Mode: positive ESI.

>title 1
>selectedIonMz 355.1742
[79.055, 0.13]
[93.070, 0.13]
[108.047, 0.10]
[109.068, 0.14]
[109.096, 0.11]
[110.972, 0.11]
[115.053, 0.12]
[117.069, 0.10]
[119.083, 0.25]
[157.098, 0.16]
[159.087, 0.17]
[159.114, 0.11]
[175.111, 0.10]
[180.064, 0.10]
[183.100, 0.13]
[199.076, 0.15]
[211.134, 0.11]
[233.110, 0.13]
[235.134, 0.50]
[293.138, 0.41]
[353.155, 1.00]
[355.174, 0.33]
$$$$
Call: Precursor loses C6H12O6 to 175.111. Small ions: 93.070 C7H9+. It comes off at 2.9 min.

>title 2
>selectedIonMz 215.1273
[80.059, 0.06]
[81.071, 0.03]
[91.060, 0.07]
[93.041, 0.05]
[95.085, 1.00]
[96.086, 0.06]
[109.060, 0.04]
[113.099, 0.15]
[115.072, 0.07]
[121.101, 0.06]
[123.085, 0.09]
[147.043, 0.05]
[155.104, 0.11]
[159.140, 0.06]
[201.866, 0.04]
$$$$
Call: Likely formula C11H18O4 ([M+H]+, ion C11H19O4+). A better scan would help confirm this. Estimated probability 0.82. It comes off at 2.9 min.
Peak formulas, by exact mass: 95.085 = C7H11+; 121.101 = C9H13+
Ranked candidates for C11H18O4 [M+H]+: 9% [2-(acetyloxymethyl)cyclopentyl]methyl acetate, CC(=O)OCC1CCCC1COC(C)=O; 5% [1-(acetyloxymethyl)cyclopentyl]methyl acetate, CC(=O)OCC1(COC(C)=O)CCCC1; 3% [(1R,2R)-2-acetyloxycycloheptyl] acetate, CC(=O)OC1CCCCCC1OC(C)=O; 83% other

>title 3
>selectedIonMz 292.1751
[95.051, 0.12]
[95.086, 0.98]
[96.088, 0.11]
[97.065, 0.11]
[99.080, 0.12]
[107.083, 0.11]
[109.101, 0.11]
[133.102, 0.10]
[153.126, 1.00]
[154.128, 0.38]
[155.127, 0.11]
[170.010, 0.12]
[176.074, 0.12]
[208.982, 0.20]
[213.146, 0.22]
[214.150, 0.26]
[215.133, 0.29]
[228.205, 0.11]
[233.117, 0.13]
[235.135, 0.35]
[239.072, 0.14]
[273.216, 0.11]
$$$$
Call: Small ions: 109.101 C8H13+, 97.065 C6H9O+, 95.086 C7H11+. It comes off at 2.9 min.

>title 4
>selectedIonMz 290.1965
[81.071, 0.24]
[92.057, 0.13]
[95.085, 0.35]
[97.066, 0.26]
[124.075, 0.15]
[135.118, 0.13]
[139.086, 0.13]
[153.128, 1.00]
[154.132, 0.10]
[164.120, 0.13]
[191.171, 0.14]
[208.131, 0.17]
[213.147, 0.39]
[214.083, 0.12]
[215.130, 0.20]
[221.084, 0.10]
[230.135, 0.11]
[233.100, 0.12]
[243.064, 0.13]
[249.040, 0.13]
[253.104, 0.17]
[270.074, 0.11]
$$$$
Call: Likely formula C14H24O5 ([M+NH4]+, ion C14H28NO5+). Another ion of the same compound would help confirm this. Estimated probability 0.86. It comes off at 2.9 min.
Peak formulas, by exact mass: 81.071 = C6H9+; 95.085 = C7H11+; 97.066 = C6H9O+; 135.118 = C10H15+; 153.128 = C10H17O+; 164.120 = C11H16O+•

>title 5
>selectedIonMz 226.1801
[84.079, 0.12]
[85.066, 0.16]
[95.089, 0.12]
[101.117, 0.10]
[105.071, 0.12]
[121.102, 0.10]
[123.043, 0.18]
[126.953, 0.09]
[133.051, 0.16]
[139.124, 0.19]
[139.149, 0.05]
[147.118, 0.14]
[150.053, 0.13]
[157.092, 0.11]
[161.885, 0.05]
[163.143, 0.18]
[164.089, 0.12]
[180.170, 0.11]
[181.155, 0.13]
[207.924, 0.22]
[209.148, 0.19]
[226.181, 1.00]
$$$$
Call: Tentative composition C13H24NO2+. Much of the strong signal is not assigned to this ion. It comes off at 3.0 min.

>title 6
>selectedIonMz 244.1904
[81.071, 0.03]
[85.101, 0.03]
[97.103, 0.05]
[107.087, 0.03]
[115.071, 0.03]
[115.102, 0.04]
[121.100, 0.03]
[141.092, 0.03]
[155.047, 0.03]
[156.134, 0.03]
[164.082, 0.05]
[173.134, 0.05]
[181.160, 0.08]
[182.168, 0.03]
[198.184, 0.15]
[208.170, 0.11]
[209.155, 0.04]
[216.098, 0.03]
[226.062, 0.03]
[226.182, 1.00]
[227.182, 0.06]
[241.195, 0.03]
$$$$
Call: Likely formula C13H25NO3 ([M+H]+, ion C13H26NO3+). It comes off at 3.0 min.

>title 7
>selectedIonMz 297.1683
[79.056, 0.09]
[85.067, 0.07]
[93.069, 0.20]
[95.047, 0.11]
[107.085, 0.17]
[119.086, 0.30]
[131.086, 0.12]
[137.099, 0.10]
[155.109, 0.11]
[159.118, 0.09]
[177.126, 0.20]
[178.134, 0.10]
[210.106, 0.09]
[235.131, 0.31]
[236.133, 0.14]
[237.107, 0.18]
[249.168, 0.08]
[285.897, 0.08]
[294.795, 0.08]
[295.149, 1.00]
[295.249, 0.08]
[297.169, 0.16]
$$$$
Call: Small ions: 131.086 C10H11+, 107.085 C8H11+. It comes off at 3.0 min.

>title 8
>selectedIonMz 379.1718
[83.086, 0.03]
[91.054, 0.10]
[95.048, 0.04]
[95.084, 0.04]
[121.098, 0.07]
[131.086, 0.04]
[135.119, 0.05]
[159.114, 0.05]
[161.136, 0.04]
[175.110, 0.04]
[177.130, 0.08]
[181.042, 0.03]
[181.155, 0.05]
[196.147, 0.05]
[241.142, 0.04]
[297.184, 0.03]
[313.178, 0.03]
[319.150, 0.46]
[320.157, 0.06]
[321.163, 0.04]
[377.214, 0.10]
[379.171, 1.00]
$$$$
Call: Tentative composition C18H28NaO7+. It comes off at 3.0 min.

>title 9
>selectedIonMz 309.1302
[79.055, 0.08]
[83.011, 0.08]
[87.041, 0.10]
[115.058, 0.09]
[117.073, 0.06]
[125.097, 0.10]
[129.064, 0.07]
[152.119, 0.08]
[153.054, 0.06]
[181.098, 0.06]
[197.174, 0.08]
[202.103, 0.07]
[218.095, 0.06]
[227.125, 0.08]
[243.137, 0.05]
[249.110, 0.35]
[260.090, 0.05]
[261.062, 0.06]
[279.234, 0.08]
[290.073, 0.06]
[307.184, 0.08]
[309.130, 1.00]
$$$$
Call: Tentative composition C14H22NaO6+. It comes off at 3.0 min.

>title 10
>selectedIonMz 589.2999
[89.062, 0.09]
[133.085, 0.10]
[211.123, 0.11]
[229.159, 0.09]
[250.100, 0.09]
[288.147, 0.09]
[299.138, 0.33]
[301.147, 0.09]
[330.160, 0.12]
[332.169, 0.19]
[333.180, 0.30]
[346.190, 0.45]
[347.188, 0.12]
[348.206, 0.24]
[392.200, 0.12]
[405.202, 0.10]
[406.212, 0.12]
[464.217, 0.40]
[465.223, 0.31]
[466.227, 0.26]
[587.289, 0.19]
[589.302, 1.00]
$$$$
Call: Tentative composition C33H41N4O6+. This spectrum alone may not be enough to confirm it. Estimated probability 0.52. It comes off at 3.1 min.
Peak formulas, by exact mass: 211.123 = C14H15N2+; 229.159 = C16H21O+; 288.147 = C16H20N2O3+•; 299.138 = C17H19N2O3+; 301.147 = C21H19NO+•; 330.160 = C21H20N3O+; 332.169 = C13H24N4O6+•; 333.180 = C18H25N2O4+; 346.190 = C19H26N2O4+•; 347.188 = C23H25NO2+•; 348.206 = C19H28N2O4+•; 405.202 = C21H29N2O6+; 406.212 = C24H28N3O3+; 464.217 = C26H30N3O5+; 589.302 = C33H41N4O6+ (precursor)
Ranked candidates for C33H40N4O6 [M+H]+: 10% C=CC1=C(C)C(Cc2[nH]c(Cc3[nH]c(CC4NC(=O)C(C)=C4C=C)c(C)c3CCC(=O)O)c(CCC(=O)O)c2C)NC1=O; 90% other

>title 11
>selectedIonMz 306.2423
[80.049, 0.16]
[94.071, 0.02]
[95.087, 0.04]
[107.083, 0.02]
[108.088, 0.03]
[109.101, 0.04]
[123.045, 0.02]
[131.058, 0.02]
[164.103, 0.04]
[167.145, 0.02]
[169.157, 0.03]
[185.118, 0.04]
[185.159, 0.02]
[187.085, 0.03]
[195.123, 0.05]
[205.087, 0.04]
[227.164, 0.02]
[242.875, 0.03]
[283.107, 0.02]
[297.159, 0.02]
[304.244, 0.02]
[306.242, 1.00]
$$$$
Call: Ion formula C19H32NO2+; adduct and structure open. It comes off at 3.1 min.

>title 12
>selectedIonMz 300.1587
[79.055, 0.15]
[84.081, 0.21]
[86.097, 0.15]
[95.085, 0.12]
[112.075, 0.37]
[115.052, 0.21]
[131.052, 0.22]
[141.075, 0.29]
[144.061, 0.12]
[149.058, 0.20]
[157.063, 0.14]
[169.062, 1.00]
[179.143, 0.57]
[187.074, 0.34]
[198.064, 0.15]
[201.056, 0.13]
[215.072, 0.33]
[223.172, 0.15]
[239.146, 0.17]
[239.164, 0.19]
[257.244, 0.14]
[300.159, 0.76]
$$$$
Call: Tentative composition C18H22NO3+. It comes off at 3.2 min.

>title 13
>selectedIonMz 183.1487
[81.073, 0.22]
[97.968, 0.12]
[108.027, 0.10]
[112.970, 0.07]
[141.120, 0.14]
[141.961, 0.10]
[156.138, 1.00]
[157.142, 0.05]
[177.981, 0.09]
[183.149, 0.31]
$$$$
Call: Likely formula C10H18N2O ([M+H]+, ion C10H19N2O+). A better scan would help confirm this. Estimated probability 0.73. It comes off at 3.2 min.
Peak formulas, by exact mass: 156.138 = C9H18NO+; 183.149 = C10H19N2O+ (precursor)

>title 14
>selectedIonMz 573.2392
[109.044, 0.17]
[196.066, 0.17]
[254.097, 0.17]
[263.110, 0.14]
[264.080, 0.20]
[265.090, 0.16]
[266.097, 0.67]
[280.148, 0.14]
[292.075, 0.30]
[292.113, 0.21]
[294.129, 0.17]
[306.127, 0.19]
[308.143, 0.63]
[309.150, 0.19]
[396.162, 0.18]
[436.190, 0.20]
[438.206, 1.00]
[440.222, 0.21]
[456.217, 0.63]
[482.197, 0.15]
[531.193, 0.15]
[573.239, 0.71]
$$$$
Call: Likely formula C33H33FN2O6 ([M+H]+, ion C33H34FN2O6+). Likely class: Pyrroles. Estimated probability 0.79. It comes off at 3.2 min.
Peak formulas, by exact mass: 109.044 = C7H6F+; 263.110 = C18H14FN+•; 264.080 = C14H13FO4+•; 265.090 = C17H12FNO+•; 280.148 = C16H21FO3+•; 294.129 = C19H17FNO+; 306.127 = C23H16N+; 308.143 = C23H18N+; 309.150 = C17H22FO4+; 396.162 = C23H23FNO4+; 436.190 = C29H26NO3+; 531.193 = C30H28FN2O6+; 573.239 = C33H34FN2O6+ (precursor)

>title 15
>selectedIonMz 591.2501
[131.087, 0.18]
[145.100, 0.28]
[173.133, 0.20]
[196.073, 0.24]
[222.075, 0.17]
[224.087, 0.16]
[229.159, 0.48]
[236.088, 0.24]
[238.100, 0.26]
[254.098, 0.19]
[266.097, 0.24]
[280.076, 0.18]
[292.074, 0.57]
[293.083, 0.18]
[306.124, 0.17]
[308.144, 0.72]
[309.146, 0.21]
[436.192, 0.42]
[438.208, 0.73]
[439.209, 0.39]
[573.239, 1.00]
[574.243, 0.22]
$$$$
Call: Tentative composition C33H36FN2O7+. Another ion of the same compound would help confirm this. Estimated probability 0.69. It comes off at 3.2 min.
Peak formulas, by exact mass: 131.087 = C7H12FO+; 173.133 = C13H17+; 196.073 = C10H12O4+•; 224.087 = C15H11FN+; 238.100 = C13H15FO3+•; 254.098 = C16H13FNO+; 293.083 = C21H11NO+•; 306.124 = C20H18O3+•; 438.208 = C26H29FNO4+; 573.239 = C33H34FN2O6+

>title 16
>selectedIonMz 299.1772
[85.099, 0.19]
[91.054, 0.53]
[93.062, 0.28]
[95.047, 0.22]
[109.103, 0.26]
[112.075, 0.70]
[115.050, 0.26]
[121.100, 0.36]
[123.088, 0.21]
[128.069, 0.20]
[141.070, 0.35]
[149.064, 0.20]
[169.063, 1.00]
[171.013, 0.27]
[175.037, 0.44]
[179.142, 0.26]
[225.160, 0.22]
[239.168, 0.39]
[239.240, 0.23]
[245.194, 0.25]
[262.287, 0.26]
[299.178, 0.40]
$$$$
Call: Small ions: 141.070 C11H9+, 115.050 C4H7N2O2+, 91.054 C7H7+. It comes off at 3.3 min.

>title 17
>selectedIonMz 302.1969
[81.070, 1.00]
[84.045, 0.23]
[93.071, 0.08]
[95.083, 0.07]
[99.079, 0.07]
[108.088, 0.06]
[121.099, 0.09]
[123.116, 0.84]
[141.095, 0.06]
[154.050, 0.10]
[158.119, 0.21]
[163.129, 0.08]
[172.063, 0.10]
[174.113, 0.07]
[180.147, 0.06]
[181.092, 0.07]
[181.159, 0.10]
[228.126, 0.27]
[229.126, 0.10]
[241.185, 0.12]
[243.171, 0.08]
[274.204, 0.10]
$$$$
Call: Small ions: 174.113 C8H16NO3+, 81.070 C6H9+. It comes off at 3.4 min.

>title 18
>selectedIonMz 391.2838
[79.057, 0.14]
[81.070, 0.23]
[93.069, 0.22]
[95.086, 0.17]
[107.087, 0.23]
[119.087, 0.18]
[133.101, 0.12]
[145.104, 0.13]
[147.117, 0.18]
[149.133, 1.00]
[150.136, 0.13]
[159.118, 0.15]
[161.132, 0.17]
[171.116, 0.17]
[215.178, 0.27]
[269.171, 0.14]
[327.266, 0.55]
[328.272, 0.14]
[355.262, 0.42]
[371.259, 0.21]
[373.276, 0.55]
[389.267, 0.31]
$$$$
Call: Likely formula C24H38O4 ([M+H]+, ion C24H39O4+). Likely class: Steroids and steroid derivatives. Estimated probability 0.80. It comes off at 3.4 min.
Peak formulas, by exact mass: 81.070 = C6H9+; 93.069 = C7H9+; 95.086 = C7H11+; 133.101 = C10H13+; 147.117 = C11H15+; 149.133 = C11H17+; 161.132 = C12H17+; 171.116 = C13H15+; 215.178 = C16H23+; 355.262 = C24H35O2+

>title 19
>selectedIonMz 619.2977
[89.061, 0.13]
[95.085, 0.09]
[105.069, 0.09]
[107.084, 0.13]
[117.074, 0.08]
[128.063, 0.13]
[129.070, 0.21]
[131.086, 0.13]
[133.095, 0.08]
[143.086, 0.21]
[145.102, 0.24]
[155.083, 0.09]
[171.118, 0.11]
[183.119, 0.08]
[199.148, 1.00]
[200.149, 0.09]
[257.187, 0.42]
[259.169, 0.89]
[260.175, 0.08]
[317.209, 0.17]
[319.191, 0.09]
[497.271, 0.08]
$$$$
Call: Small ions: 145.102 C11H13+, 143.086 C11H11+, 131.086 C10H11+, 129.070 C10H9+, 95.085 C7H11+. It comes off at 3.4 min.

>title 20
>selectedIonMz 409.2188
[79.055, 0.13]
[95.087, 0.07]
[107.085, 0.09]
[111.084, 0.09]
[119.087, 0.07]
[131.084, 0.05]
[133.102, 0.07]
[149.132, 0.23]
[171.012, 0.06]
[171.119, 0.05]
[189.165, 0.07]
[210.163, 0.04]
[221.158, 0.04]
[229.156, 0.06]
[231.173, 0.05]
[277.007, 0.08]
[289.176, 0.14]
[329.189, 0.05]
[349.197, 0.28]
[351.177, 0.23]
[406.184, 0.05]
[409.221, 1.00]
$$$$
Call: Tentative composition C20H34NaO7+. It comes off at 3.4 min.

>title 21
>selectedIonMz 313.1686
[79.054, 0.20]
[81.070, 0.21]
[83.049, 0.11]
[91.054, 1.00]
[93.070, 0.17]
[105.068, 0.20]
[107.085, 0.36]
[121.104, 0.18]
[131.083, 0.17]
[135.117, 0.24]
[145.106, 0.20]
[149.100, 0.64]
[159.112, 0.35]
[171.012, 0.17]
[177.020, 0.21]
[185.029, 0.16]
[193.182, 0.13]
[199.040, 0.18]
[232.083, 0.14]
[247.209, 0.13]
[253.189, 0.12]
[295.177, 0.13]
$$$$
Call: Small ions: 135.117 C10H15+, 107.085 C8H11+, 93.070 C7H9+, 91.054 C7H7+, 81.070 C6H9+, 79.054 C6H7+. It comes off at 3.4 min.

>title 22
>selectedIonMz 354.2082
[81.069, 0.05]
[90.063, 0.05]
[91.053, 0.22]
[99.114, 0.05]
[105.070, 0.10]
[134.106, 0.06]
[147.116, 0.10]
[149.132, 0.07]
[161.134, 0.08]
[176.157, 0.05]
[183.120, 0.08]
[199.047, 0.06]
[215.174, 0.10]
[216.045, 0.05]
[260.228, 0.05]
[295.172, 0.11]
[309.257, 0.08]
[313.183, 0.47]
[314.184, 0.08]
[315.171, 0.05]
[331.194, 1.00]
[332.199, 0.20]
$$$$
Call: Small ions: 149.132 C11H17+, 105.070 C8H9+. It comes off at 3.5 min.

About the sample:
Species: Homo sapiens
MS platform: maXis
Preparation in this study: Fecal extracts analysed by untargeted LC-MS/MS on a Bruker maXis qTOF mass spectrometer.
Sample: material: feces; plant types per week: fewer than 5; method: maXis qTOF LC-MS/MS
Dataset: Feature-Based Molecular Networking Workshop - American Gut subset with metadata for plant consumption
Accession: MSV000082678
